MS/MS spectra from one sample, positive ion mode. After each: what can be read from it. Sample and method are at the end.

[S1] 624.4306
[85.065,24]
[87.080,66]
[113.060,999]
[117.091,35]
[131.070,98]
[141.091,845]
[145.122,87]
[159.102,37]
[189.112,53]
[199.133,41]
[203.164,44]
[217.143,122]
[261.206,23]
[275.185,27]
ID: Tentative composition C29H63NNaO11+. This ion alone may not settle the call. RT 357 s.
Assigned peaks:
  217.143 C11H21O4+
  203.164 C11H23O3+
  199.133 C11H19O3+
  189.112 C9H17O4+
  145.122 C8H17O2+
  141.091 C8H13O2+
  131.070 C6H11O3+
  113.060 C6H9O2+
  87.080 C5H11O+

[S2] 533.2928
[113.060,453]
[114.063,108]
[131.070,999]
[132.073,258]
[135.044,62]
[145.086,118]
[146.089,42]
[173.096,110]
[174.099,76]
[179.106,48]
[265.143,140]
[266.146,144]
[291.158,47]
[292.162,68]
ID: Ion C29H42NO8+, likely [M+NH4]+ of C29H38O8; structure open. What was isolated is the M+1 isotope of that ion. RT 320 s.

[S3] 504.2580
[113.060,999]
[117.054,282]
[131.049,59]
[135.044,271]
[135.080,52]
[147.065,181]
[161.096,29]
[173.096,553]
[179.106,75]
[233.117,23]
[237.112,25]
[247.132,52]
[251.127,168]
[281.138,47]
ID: Tentative composition C27H38NO8+. A better scan would help confirm this. RT 292 s.
Assigned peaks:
  281.138 C15H21O5+
  251.127 C14H19O4+
  247.132 C15H19O3+
  179.106 C11H15O2+
  173.096 C12H13O+
  147.065 C6H11O4+
  135.080 C9H11O+
  135.044 C8H7O2+
  131.049 C9H7O+
  117.054 C5H9O3+
  113.060 C6H9O2+

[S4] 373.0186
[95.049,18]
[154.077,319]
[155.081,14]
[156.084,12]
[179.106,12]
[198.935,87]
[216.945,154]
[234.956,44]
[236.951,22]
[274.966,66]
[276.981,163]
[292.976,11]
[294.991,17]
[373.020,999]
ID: Reads as inorganic or metal-containing ion. RT 271 s.

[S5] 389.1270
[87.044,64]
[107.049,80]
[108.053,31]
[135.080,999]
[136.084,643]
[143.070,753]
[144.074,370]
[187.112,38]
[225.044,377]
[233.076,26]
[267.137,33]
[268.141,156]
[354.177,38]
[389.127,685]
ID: Tentative composition C18H21N4O4S+. RT 267 s.
Assigned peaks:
  389.127 precursor
  143.070 C7H11O3+
  135.080 C9H11O+
  107.049 C7H7O+
  87.044 C4H7O2+

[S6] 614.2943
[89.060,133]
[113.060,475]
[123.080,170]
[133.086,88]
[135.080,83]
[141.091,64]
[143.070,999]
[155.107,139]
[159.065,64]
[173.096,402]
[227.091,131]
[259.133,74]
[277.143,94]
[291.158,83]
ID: Ranked ion formulas (unconfirmed): C33H44NO10+ (score 0.56, explains 100%). If C33H44NO10+: fragments: 291.158 C17H23O4+, 277.143 C16H21O4+, 259.133 C16H19O3+, 227.091 C11H15O5+, 173.096 C12H13O+, 159.065 C7H11O4+, 155.107 C9H15O2+, 143.070 C7H11O3+, 141.091 C8H13O2+, 135.080 C9H11O+, 133.086 C6H13O3+, 123.080 C8H11O+, 113.060 C6H9O2+, 89.060 C4H9O2+. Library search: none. RT 339 s.

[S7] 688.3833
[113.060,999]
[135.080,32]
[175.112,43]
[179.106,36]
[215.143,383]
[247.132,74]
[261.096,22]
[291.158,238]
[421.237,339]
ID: Low-mass fragments fit 113.060 C6H9O2+. Ranked ion formulas (unconfirmed): C41H54NO8+ (score 0.39, explains 95%). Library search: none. RT 415 s.

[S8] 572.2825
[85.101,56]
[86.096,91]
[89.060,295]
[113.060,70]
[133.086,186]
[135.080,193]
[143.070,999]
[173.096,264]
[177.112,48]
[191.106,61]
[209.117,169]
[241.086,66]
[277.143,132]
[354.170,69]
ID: Ion C31H42NO9+, likely [M+NH4]+ of C31H38O9; structure open. RT 305 s.
Chance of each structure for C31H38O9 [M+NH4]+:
  C=C(C)C(=O)OCC(O)COc1ccc(C(C)(C)c2ccc(OCC(COC(=O)C(=C)C)OC(C)=O)cc2)cc1 (in silico) 0.11
  other 0.89
Assigned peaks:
  354.170 C21H24NO4+
  277.143 C16H21O4+
  241.086 C15H13O3+
  209.117 C12H17O3+
  191.106 C12H15O2+
  173.096 C12H13O+
  143.070 C7H11O3+
  135.080 C9H11O+
  113.060 C6H9O2+
  85.101 C6H13+

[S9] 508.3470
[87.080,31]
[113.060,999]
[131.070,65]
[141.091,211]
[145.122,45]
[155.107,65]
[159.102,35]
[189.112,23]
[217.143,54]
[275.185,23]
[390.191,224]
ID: Ranked ion formulas (unconfirmed): C25H50NO9+ (score 0.70, explains 87%). If right, neutral C25H46O9, [M+NH4]+. If C25H50NO9+: peaks explained: 217.143 C11H21O4+, 155.107 C9H15O2+, 145.122 C8H17O2+, 141.091 C8H13O2+, 131.070 C6H11O3+, 113.060 C6H9O2+. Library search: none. RT 327 s.

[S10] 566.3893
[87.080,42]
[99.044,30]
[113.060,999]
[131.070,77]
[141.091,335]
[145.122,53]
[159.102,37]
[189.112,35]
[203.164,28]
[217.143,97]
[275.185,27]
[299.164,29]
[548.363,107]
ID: Ranked ion formulas (unconfirmed): C28H56NO10+ (score 0.75, explains 90%). If right, neutral C28H52O10, [M+NH4]+. If C28H56NO10+: assigned ions: 217.143 C11H21O4+, 145.122 C8H17O2+, 141.091 C8H13O2+, 131.070 C6H11O3+, 113.060 C6H9O2+, 87.080 C5H11O+. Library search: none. RT 344 s.

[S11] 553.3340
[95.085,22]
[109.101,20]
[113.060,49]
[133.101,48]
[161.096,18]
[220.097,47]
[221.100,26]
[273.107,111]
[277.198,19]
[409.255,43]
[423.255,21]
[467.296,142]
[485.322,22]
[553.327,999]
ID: Low-mass fragments fit 133.101 C10H13+, 113.060 C6H9O2+, 109.101 C8H13+, 95.085 C7H11+. No formula scored well. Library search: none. RT 401 s.

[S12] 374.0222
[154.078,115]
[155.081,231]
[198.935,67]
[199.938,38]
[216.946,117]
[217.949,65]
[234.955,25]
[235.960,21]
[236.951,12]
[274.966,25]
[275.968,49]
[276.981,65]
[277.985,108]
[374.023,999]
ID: Reads as inorganic or metal-containing ion. RT 461 s.

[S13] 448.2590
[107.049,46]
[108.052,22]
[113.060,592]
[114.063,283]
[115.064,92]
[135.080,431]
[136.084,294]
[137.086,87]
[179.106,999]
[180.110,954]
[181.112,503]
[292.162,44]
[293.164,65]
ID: Ion formula C25H36NO6+; adduct and structure open. What was isolated is the M+2 isotope of that ion. RT 295 s.

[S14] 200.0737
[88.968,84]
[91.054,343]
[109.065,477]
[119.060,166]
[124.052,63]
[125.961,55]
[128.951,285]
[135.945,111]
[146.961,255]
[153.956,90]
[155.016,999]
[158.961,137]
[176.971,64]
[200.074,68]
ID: Ion formula C9H14NO2S+; adduct and structure open. Class: Benzene and substituted derivatives. A better scan would help confirm this. RT 600 s.
Assigned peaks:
  200.074 precursor
  155.016 C7H7O2S+ (loss of C2H7N)
  109.065 C7H9O+ (loss of C2H5NOS)
  91.054 C7H7+
  88.968 C2HO2S+

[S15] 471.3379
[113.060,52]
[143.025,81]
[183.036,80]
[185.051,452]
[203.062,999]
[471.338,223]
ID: Low-mass fragments fit 113.060 C6H9O2+. Ranked ion formulas (unconfirmed): C30H48O2P+ (score 0.25, explains 96%). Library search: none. RT 439 s.

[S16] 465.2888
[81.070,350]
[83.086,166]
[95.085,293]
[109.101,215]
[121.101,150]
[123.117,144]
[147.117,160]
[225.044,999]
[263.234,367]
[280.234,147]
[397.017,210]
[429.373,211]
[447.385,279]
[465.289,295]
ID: Low-mass fragments fit 147.117 C11H15+, 123.117 C9H15+, 121.101 C9H13+, 109.101 C8H13+, 95.085 C7H11+, 83.086 C6H11+, 81.070 C6H9+. No formula scored well. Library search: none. RT 414 s.

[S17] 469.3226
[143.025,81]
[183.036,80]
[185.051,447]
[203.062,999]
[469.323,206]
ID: Ranked ion formulas (unconfirmed): C30H46O2P+ (score 0.12, explains 100%). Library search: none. RT 418 s.

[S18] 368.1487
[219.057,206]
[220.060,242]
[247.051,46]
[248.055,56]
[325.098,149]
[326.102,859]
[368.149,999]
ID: Tentative composition C21H22NO5+. RT 274 s.
Chance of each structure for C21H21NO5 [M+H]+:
  Cc1cc(=O)oc2cc(OCC(=O)Nc3ccc(OC(C)C)cc3)ccc12 0.20
  other 0.80
Assigned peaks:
  368.149 precursor
  326.102 C18H16NO5+ (loss of C3H6)
  248.055 C12H10NO5+
  220.060 C11H10NO4+

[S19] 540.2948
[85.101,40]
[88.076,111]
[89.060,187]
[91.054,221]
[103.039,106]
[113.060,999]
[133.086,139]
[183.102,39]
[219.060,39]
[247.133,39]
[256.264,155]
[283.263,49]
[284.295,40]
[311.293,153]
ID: Tentative composition C31H42NO7+. RT 363 s.
Assigned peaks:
  283.263 C18H35O2+
  256.264 C16H34NO+
  113.060 C6H9O2+
  103.039 C4H7O3+
  91.054 C7H7+

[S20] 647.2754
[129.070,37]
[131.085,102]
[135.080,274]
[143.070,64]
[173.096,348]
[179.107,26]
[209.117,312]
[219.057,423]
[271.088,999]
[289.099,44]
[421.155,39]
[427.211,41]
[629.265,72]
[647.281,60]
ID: Low-mass fragments fit 143.070 C7H11O3+, 135.080 C9H11O+, 131.085 C10H11+. Ranked ion formulas (unconfirmed): C37H44O8P+ (score 0.49, explains 98%); C27H43N4O14+ (score 0.23, explains 98%). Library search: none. RT 259 s.

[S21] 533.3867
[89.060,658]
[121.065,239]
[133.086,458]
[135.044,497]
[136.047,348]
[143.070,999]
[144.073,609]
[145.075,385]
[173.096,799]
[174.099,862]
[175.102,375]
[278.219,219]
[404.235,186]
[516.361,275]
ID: Tentative composition C28H54NO8+. What was isolated is the M+1 isotope of that ion. RT 314 s.

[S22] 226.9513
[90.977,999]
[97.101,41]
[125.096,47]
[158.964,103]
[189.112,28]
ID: Likely salt cluster ion: C3HO4F3Na3+. RT 408 s.

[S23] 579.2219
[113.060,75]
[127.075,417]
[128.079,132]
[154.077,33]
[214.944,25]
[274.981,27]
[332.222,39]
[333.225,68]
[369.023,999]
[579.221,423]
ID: Low-mass fragments fit 127.075 C7H11O2+, 113.060 C6H9O2+. No formula scored well. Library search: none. RT 367 s.

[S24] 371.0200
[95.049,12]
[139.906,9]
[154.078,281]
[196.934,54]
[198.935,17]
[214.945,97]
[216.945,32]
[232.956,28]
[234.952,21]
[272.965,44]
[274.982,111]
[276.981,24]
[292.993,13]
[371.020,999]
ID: Reads as inorganic or metal-containing ion. RT 520 s.

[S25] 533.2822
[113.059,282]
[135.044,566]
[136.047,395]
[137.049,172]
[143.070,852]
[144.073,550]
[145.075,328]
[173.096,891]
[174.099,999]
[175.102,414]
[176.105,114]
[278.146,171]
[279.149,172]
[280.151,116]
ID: Low-mass fragments fit 143.070 C7H11O3+, 113.059 C6H9O2+. No formula scored well. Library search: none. RT 316 s.

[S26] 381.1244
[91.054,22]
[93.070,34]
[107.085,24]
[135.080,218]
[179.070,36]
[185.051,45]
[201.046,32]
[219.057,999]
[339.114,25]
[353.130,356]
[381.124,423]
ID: Mass differences fit CO to 353.130. Ranked ion formulas (unconfirmed): C22H22O4P+ (score 0.88, explains 100%). If right, neutral C22H21O4P, [M+H]+. If C22H22O4P+: peaks explained: 353.130 C21H22O3P+, 135.080 C9H11O+. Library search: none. RT 269 s.

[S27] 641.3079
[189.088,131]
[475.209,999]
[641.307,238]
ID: Tentative composition C37H46NaO8+. This ion alone may not settle the call. RT 413 s.
Assigned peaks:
  641.307 precursor
  189.088 C10H14NaO2+

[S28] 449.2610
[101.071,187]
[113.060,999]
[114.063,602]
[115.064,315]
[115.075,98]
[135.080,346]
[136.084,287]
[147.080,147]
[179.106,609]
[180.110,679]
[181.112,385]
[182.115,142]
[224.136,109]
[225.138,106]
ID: Low-mass fragments fit 135.080 C9H11O+, 115.075 C6H11O2+, 113.060 C6H9O2+, 101.071 C4H9N2O+. No formula scored well. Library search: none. RT 297 s.

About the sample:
Source: Homo sapiens
Acquired on: Q Exactive
Material: tooth powder
Extract: methanol-water (1:1)
Clinical group: no disease reported
Method: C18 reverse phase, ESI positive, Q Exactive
Project: phase2 1000 teeth
